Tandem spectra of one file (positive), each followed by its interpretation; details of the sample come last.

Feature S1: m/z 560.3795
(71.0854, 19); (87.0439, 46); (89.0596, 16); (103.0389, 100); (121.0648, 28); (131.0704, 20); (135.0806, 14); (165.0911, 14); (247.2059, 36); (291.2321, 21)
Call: Tentatively CCCCCCCCCc1ccc(OCCOCCOCCOCCOCCOCCOCC(=O)O)cc1 or a related isomer (C29H50O9, [M+NH4]+). Confidence 0.52. tR 19.4 min.
Fragment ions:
71.0854 C5H11+
87.0439 C4H7O2+
89.0596 C4H9O2+
103.0389 C4H7O3+
121.0648 C8H9O+
131.0704 C6H11O3+
135.0806 C9H11O+
165.0911 C10H13O2+
247.2059 C17H27O+
291.2321 C19H31O2+
Candidates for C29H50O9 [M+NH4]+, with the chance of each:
CCCCCCCCCc1ccc(OCCOCCOCCOCCOCCOCCOCC(=O)O)cc1 (36%)
CCC(C)CCC(CC)c1ccc(OCCOCCOCCOCCOCCOCCOCC(=O)O)cc1 (8%)
not listed (56%)

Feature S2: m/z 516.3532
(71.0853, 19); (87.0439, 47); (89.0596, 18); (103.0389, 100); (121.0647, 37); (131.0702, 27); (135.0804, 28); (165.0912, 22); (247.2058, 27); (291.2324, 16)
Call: Tentatively CCCCCCCCCc1ccc(OCCOCCOCCOCCOCCOCC(=O)O)cc1 or a related isomer (C27H46O8, [M+NH4]+). Confidence 0.52. tR 19.5 min.
Fragment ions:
71.0853 C5H11+
87.0439 C4H7O2+
103.0389 C4H7O3+
121.0647 C8H9O+
131.0702 C6H11O3+
135.0804 C9H11O+
165.0912 C10H13O2+
247.2058 C17H27O+
291.2324 C19H31O2+
Candidates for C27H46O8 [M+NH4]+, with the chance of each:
CCCCCCCCCc1ccc(OCCOCCOCCOCCOCCOCC(=O)O)cc1 (42%)
CCC(C)CCC(CC)c1ccc(OCCOCCOCCOCCOCCOCC(=O)O)cc1 (8%)
not listed (50%)

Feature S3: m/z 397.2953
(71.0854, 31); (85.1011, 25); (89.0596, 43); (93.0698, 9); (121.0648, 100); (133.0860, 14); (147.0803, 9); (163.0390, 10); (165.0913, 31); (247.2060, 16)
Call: Tentatively nonoxynol 4, CCCCCCCCCc1ccc(OCCOCCOCCOCCO)cc1 or a related isomer (C23H40O5, [M+H]+). Confidence 0.51. tR 19.5 min.
Fragment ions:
71.0854 C5H11+
85.1011 C6H13+
93.0698 C7H9+
121.0648 C8H9O+
147.0803 C10H11O+
163.0390 C9H7O3+
165.0913 C10H13O2+
247.2060 C17H27O+
Candidates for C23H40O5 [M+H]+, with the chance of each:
CCCCCCC(C)(C)c1ccc(OCCOCCOCCOCCO)cc1 (17%)
nonoxynol 4, CCCCCCCCCc1ccc(OCCOCCOCCOCCO)cc1 (15%)
not listed (68%)

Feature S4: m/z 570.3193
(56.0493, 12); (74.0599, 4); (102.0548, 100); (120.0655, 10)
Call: Ranked ion formulas (unconfirmed): C29H49NO8P+ (score 0.68, explains 100%). The first would be C29H48NO8P as [M+H]+. If C29H49NO8P+: fragments: 120.0655 C4H10NO3+, 102.0548 C4H8NO2+, 74.0599 C3H8NO+, 56.0493 C3H6N+. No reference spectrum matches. tR 19.7 min.

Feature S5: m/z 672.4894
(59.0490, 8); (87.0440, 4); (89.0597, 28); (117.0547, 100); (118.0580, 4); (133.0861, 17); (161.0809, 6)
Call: Tentatively CCCCCCCCCCCCOCCOCCOCCOCCOCCOCCOCCOCCOCCOCC(=O)OC or a related isomer (C33H66O12, [M+NH4]+). Confidence 0.69. tR 19.9 min.
Fragment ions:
59.0490 C3H7O+
89.0597 C4H9O2+
117.0547 C5H9O3+
133.0861 C6H13O3+
161.0809 C7H13O4+
Candidates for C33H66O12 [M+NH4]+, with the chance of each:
CCCCCCCCCCCCOCCOCCOCCOCCOCCOCCOCCOCCOCCOCC(=O)OC (69%)
not listed (31%)

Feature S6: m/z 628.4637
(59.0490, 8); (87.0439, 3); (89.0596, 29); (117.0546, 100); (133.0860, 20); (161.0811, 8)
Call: Tentatively CCCCCCCCCCCCOCCOCCOCCOCCOCCOCCOCCOCCOCC(=O)OC or a related isomer (C31H62O11, [M+NH4]+). Likely class: Carboxylic acids and derivatives. Confidence 0.67. tR 19.9 min.
Fragment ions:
59.0490 C3H7O+
89.0596 C4H9O2+
117.0546 C5H9O3+
133.0860 C6H13O3+
161.0811 C7H13O4+
Candidates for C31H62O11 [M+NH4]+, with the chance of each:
CCCCCCCCCCCCOCCOCCOCCOCCOCCOCCOCCOCCOCC(=O)OC (67%)
not listed (33%)

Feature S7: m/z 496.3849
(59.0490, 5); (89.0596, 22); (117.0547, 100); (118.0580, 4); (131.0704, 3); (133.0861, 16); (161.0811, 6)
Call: [M+NH4]+ of C25H50O8; probably CCCCCCCCCCCCOCCOCCOCCOCCOCCOCC(=O)OC or a near isomer. Likely class: Carboxylic acids and derivatives. Confidence 0.73. tR 20.1 min.
Fragment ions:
59.0490 C3H7O+
89.0596 C4H9O2+
117.0547 C5H9O3+
133.0861 C6H13O3+
161.0811 C7H13O4+
Candidates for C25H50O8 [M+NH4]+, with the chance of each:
CCCCCCCCCCCCOCCOCCOCCOCCOCCOCC(=O)OC (73%)
not listed (27%)

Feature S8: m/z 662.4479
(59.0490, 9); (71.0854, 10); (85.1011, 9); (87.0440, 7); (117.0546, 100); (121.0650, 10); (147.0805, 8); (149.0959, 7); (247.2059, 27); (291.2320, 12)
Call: Tentatively CCCCCCCCCc1ccc(OCCOCCOCCOCCOCCOCCOCCOCCOCC(=O)OC)cc1 or a related isomer (C34H60O11, [M+NH4]+). Confidence 0.53. tR 20.1 min.
Fragment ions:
59.0490 C3H7O+
71.0854 C5H11+
85.1011 C6H13+
87.0440 C4H7O2+
117.0546 C5H9O3+
121.0650 C8H9O+
147.0805 C10H11O+
149.0959 C10H13O+
247.2059 C17H27O+
291.2320 C19H31O2+
Candidates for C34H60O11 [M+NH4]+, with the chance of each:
CCCCCCCCCc1ccc(OCCOCCOCCOCCOCCOCCOCCOCCOCC(=O)OC)cc1 (40%)
CCCCCCCCCc1ccc(OCCOCCOCCOCCOCCOCCOCCOCCOCCC(=O)O)cc1 (5%)
CCC(C)(C)CC(C)(C)c1ccc(OCCOCCOCCOCCOCCOCCOCCOCCOCC(=O)OC)cc1 (in silico) (3%)
not listed (52%)

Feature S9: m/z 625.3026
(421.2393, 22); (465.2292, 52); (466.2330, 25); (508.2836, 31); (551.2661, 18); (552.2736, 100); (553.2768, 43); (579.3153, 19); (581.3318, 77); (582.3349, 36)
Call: Likely formula C36H40N4O6 ([M+H]+, ion C36H41N4O6+). Likely class: Tetrapyrroles and derivatives. Confidence 0.80. tR 20.2 min.
Fragment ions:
421.2393 C28H29N4+
465.2292 C29H29N4O2+
551.2661 C33H35N4O4+ loss of C3H6O2
552.2736 C35H38NO5+ loss of CH3N3O
Candidates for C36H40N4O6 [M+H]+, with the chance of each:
C=CC1=C(C)C2=NC1=CC1=NC(=CC3=C(C)C(=C(O)O)C(=N3)C(CC(=O)OCC)=C3NC(=C2)C(C)C3CCC(=O)O)C(CC)=C1C (8%)
CCC1=C(C)C2=CC3=C(C=CO)C(C)(O)C(=CC4=NC(=CC5=NC(=CC1=N2)C(C)=C5CCC(=O)OC)C(CCC(=O)OC)=C4C)N3 (6%)
not listed (86%)

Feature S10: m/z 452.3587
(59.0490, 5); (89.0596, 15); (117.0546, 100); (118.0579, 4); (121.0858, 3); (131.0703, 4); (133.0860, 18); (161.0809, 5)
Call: Tentatively CCCCCCCCCCCCOCCOCCOCCOCCOCC(=O)OC or a related isomer (C23H46O7, [M+NH4]+). Likely class: Carboxylic acids and derivatives. Confidence 0.62. tR 20.2 min.
Fragment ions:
59.0490 C3H7O+
89.0596 C4H9O2+
117.0546 C5H9O3+
133.0860 C6H13O3+
161.0809 C7H13O4+
Candidates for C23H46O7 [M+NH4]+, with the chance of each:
CCCCCCCCCCCCOCCOCCOCCOCCOCC(=O)OC (62%)
CCCCCCCCCCCCOCCOCCOCCOCCOCCC(=O)O (4%)
not listed (34%)

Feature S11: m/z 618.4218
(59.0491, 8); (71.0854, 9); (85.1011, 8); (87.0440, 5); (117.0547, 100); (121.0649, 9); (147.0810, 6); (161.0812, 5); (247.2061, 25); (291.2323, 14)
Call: Tentatively CCCCCCCCCc1ccc(OCCOCCOCCOCCOCCOCCOCCOCC(=O)OC)cc1 or a related isomer (C32H56O10, [M+NH4]+). Likely class: Phenol ethers. Confidence 0.53. tR 20.2 min.
Fragment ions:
59.0491 C3H7O+
71.0854 C5H11+
85.1011 C6H13+
87.0440 C4H7O2+
117.0547 C5H9O3+
121.0649 C8H9O+
147.0810 C10H11O+
161.0812 C7H13O4+
247.2061 C17H27O+
291.2323 C19H31O2+
Candidates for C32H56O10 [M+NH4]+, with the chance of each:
CCCCCCCCCc1ccc(OCCOCCOCCOCCOCCOCCOCCOCC(=O)OC)cc1 (35%)
CCCCCCCCCc1ccc(OCCOCCOCCOCCOCCOCCOCCOCCC(=O)O)cc1 (7%)
not listed (58%)

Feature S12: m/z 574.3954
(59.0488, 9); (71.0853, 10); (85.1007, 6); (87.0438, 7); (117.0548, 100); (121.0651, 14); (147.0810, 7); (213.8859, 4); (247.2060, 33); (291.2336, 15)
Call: Tentatively CCCCCCCCCc1ccc(OCCOCCOCCOCCOCCOCCOCC(=O)OC)cc1 or a related isomer (C30H52O9, [M+NH4]+). Likely class: Phenol ethers. Confidence 0.52. tR 20.2 min.
Fragment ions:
59.0488 C3H7O+
71.0853 C5H11+
85.1007 C6H13+
87.0438 C4H7O2+
117.0548 C5H9O3+
121.0651 C8H9O+
147.0810 C10H11O+
247.2060 C17H27O+
Candidates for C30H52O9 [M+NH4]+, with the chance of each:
CCCCCCCCCc1ccc(OCCOCCOCCOCCOCCOCCOCC(=O)OC)cc1 (41%)
CCCCCCCCCc1ccc(OCCOCCOCCOCCOCCOCCOCCC(=O)O)cc1 (19%)
not listed (40%)

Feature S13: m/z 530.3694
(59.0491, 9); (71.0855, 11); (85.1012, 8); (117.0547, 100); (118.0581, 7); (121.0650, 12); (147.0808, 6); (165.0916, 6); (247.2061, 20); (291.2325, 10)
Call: Tentatively CCCCCCCCCc1ccc(OCCOCCOCCOCCOCCOCC(=O)OC)cc1 or a related isomer (C28H48O8, [M+NH4]+). Confidence 0.51. tR 20.2 min.
Fragment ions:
59.0491 C3H7O+
71.0855 C5H11+
85.1012 C6H13+
117.0547 C5H9O3+
121.0650 C8H9O+
147.0808 C10H11O+
165.0916 C10H13O2+
247.2061 C17H27O+
291.2325 C19H31O2+
Candidates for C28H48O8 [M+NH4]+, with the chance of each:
CCCCCCCCCc1ccc(OCCOCCOCCOCCOCCOCC(=O)OC)cc1 (27%)
CCCCCCC(C)(C)c1ccc(OCCOCCOCCOCCOCCOCC(=O)OC)cc1 (in silico) (9%)
not listed (64%)

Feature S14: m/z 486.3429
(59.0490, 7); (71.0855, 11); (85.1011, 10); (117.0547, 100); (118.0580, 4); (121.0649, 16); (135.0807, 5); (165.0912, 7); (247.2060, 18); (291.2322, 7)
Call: Tentatively CCCCCCCCCc1ccc(OCCOCCOCCOCCOCC(=O)OC)cc1 or a related isomer (C26H44O7, [M+NH4]+). Confidence 0.52. tR 20.3 min.
Fragment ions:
59.0490 C3H7O+
71.0855 C5H11+
85.1011 C6H13+
117.0547 C5H9O3+
121.0649 C8H9O+
135.0807 C9H11O+
165.0912 C10H13O2+
247.2060 C17H27O+
291.2322 C19H31O2+
Candidates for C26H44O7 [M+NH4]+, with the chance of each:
CCCCCCCCCc1ccc(OCCOCCOCCOCCOCC(=O)OC)cc1 (27%)
not listed (73%)

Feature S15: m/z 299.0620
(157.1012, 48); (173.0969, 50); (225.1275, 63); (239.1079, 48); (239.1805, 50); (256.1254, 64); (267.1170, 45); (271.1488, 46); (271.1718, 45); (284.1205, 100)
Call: No confident formula. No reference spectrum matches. tR 20.3 min.

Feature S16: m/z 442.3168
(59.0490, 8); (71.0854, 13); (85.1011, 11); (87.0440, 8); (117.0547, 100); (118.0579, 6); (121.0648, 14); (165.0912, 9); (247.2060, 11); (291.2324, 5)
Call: Tentatively CCCCCCCCCc1ccc(OCCOCCOCCOCC(=O)OC)cc1 or a related isomer (C24H40O6, [M+NH4]+). Likely class: Phenol ethers. Confidence 0.52. tR 20.4 min.
Fragment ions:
59.0490 C3H7O+
71.0854 C5H11+
85.1011 C6H13+
87.0440 C4H7O2+
117.0547 C5H9O3+
121.0648 C8H9O+
165.0912 C10H13O2+
247.2060 C17H27O+
291.2324 C19H31O2+
Candidates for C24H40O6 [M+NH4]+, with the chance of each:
CCCCCCCCCc1ccc(OCCOCCOCCOCC(=O)OC)cc1 (43%)
CCCCCCC(C)(C)c1ccc(OCCOCCOCCOCC(=O)OC)cc1 (in silico) (4%)
not listed (53%)

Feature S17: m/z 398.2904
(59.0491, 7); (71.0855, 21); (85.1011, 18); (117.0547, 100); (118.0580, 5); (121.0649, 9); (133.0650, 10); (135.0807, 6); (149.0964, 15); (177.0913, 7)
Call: Tentatively methyl 2-[2-[2-(4-nonylphenoxy)ethoxy]ethoxy]acetate, CCCCCCCCCc1ccc(OCCOCCOCC(=O)OC)cc1 or a related isomer (C22H36O5, [M+NH4]+). Confidence 0.50. tR 20.4 min.
Fragment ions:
59.0491 C3H7O+
71.0855 C5H11+
85.1011 C6H13+
117.0547 C5H9O3+
121.0649 C8H9O+
133.0650 C9H9O+
135.0807 C9H11O+
149.0964 C10H13O+
177.0913 C11H13O2+

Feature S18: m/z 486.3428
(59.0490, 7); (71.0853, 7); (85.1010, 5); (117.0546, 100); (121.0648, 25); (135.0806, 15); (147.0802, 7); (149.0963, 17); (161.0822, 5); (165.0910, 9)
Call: Tentatively CCCCCCCCCc1ccc(OCCOCCOCCOCCOCC(=O)OC)cc1 or a related isomer (C26H44O7, [M+NH4]+). Confidence 0.51. tR 20.5 min.
Fragment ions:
59.0490 C3H7O+
71.0853 C5H11+
85.1010 C6H13+
117.0546 C5H9O3+
121.0648 C8H9O+
135.0806 C9H11O+
147.0802 C10H11O+
149.0963 C10H13O+
165.0910 C10H13O2+

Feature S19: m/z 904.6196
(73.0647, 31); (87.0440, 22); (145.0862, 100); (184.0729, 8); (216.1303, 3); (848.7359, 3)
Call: Fragments with one fitting formula: 145.0862 C7H13O3+, 87.0440 C4H7O2+, 73.0647 C4H9O+. No confident formula. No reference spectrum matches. tR 20.6 min.

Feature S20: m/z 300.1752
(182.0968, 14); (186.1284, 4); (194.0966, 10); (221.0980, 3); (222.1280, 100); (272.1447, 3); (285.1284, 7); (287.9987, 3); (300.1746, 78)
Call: Neutral losses: C6H6 to 222.1280. Ranked ion formulas (unconfirmed): C22H22N+ (score 0.75, explains 44%). If C22H22N+: fragments: 222.1280 C16H16N+, 194.0966 C14H12N+, 182.0968 C13H12N+. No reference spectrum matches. tR 20.7 min.

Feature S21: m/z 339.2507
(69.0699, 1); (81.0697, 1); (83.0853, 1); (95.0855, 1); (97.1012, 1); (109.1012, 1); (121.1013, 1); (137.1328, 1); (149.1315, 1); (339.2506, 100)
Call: Best ion formula, uncertain: C18H36NaO4+. Confidence 0.63. tR 20.8 min.
Fragment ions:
69.0699 C5H9+
81.0697 C6H9+
83.0853 C6H11+
95.0855 C7H11+
97.1012 C7H13+
109.1012 C8H13+
121.1013 C9H13+
137.1328 C10H17+
339.2506 C18H36NaO4+ precursor
Candidates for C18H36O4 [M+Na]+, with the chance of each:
9,10-Dihydroxystearic acid, CCCCCCCCC(O)C(O)CCCCCCCC(=O)O (43%)
not listed (57%)

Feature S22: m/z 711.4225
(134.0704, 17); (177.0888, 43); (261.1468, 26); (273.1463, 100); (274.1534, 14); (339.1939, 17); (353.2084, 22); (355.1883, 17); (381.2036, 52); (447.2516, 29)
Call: Ranked ion formulas (unconfirmed): C43H60NaO7+ (score 0.15, explains 94%). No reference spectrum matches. tR 21.0 min.

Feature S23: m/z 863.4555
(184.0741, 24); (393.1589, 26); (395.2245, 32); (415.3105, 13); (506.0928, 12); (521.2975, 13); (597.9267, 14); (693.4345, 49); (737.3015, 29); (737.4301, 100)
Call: Composition C47H68NaO13+; not identified further. This ion alone may not settle the call. tR 21.0 min.

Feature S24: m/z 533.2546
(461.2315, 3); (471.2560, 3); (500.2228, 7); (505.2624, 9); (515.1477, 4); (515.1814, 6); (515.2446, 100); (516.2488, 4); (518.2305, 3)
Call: Likely formula C33H32N4O3 ([M+H]+, ion C33H33N4O3+). Likely class: Tetrapyrroles and derivatives. Confidence 0.79. tR 21.2 min.
Fragment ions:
515.2446 C33H31N4O2+ loss of H2O

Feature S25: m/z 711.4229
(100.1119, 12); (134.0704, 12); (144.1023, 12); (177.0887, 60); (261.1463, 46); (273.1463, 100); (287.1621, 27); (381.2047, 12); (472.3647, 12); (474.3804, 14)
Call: Fragments with one fitting formula: 144.1023 C7H14NO2+, 100.1119 C6H14N+. No confident formula. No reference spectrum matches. tR 21.2 min.

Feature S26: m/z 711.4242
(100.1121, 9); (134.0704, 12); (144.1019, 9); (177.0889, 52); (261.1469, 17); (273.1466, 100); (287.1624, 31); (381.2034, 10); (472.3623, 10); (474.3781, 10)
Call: Fragments with one fitting formula: 144.1019 C7H14NO2+, 100.1121 C6H14N+. No confident formula. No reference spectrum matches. tR 21.2 min.

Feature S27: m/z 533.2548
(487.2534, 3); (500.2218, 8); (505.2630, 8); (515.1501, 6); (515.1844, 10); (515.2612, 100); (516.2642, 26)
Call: Best ion formula, uncertain: C33H33N4O3+. A better scan would help confirm this. Some main peaks are unassigned, so the spectrum may be mixed. tR 21.2 min.

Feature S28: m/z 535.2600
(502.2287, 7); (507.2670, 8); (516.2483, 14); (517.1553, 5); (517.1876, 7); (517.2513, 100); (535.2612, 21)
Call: Ranked ion formulas (unconfirmed): C22H39N4O11+ (score 0.08, explains 51%). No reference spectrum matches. tR 21.3 min.

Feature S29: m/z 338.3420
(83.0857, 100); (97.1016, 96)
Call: Composition C22H44NO+; not identified further. Likely class: Fatty Acyls. A better scan would help confirm this. Confidence 0.98. tR 21.3 min.
Fragment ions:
83.0857 C6H11+
97.1016 C7H13+

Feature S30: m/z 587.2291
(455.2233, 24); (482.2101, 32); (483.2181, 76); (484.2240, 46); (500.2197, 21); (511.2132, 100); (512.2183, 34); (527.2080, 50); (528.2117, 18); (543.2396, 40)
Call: Best ion formula, uncertain: C35H31N4O5+. A better scan would help confirm this. Confidence 0.73. tR 21.4 min.
Fragment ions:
511.2132 C33H27N4O2+ loss of C2H4O3
527.2080 C33H27N4O3+ loss of C2H4O2
543.2396 C34H31N4O3+ loss of CO2
Candidates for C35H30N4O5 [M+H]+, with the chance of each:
C=CC1=C(C)c2cc3[nH]c(c(C=CC(=O)O)c3C)c3c4nc(cc5[nH]c(cc1n2)c(C)c5C=C)C(C)=C4C(=O)C3C(=O)OC (27%)
not listed (73%)

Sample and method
Source given for the study: environmental samples
Mass spectrometer: Q Exactive
Preparation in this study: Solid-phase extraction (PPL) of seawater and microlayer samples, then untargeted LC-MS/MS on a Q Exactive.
Extract: solid-phase extraction (PPL)
Material: total organic matter
Setting: seaspray mesocosm
Project: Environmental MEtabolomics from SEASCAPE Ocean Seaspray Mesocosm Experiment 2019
